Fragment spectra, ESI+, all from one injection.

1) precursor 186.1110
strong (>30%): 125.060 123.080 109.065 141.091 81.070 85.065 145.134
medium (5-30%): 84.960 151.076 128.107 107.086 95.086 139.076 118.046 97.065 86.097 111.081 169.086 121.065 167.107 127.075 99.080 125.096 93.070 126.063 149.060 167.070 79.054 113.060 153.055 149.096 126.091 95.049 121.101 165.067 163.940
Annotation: Low-mass fragments fit 107.086 C8H11+, 95.086 C7H11+, 93.070 C7H9+, 86.097 C5H12N+, 81.070 C6H9+, 79.054 C6H7+. Possible markers: 86.097 (leucine or isoleucine immonium). No formula scored well. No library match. Retention 1.0 min.

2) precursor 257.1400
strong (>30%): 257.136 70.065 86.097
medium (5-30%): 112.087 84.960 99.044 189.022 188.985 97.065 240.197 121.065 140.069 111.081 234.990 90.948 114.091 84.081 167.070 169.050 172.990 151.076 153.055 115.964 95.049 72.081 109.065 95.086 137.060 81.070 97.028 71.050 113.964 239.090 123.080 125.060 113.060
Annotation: Low-mass fragments fit 112.087 C5H10N3+, 111.081 C7H11O+, 97.065 C6H9O+, 95.086 C7H11+, 86.097 C5H12N+, 84.081 C5H10N+, 81.070 C6H9+, 72.081 C4H10N+, 71.050 C4H7O+, 70.065 C4H8N+. Possible markers: 86.097 (leucine or isoleucine immonium), 84.081 (lysine or pipecolate immonium), 70.065 (proline immonium). Ranked ion formulas (unconfirmed): C14H17N4O+ (49% of fragment height). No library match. Retention 0.6 min.

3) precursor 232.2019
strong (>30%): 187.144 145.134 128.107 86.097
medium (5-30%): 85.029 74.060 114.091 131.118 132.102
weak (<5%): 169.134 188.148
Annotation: Ion C11H26N3O2+, likely [M+NH4]+ of C11H22N2O2; structure open. Retention 0.6 min.
Peak assignments: m/z 74.060 C3H8NO+ | m/z 85.029 C4H5O2+ | m/z 86.097 C5H12N+ | m/z 114.091 C6H12NO+ | m/z 128.107 C7H14NO+ | m/z 131.118 C6H15N2O+ | m/z 132.102 C6H14NO2+ | m/z 145.134 C7H17N2O+ | m/z 169.134 C9H17N2O+ | m/z 187.144 C9H19N2O2+

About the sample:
Source: Homo sapiens
Acquired on: Q Exactive
Clinical group: healthy
Extract: ethanol-water (9:1)
Method: C18 positive ESI, Q Exactive
Material: vagina
Dataset: Amerindians UrbanizationGradient
Keywords: feces, urine, skin, urban
Repository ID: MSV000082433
